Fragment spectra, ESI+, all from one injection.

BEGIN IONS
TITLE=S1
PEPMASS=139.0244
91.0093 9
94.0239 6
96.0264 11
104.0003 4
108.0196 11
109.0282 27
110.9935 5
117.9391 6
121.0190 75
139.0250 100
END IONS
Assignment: Ion formula probably C4H3N4O2+. A better scan would help confirm this. Eluted at 208 s.

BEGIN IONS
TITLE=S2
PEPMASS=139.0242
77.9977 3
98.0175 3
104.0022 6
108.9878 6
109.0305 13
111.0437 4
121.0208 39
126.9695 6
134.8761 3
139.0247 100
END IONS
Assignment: Ion formula probably C4H3N4O2+. A better scan would help confirm this. Eluted at 209 s.

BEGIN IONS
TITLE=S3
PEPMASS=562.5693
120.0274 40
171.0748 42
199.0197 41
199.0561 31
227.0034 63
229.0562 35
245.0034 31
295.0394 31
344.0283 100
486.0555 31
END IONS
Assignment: Not annotated. Eluted at 212 s.

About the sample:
Source given for the study: Escherichia coli
Acquired on: maXis 4G
Extract: solid-phase extraction, methanol eluate
Medium: tryptic soy broth
Material: culture supernatant
Dataset: AMG Bloom Attack
Accession: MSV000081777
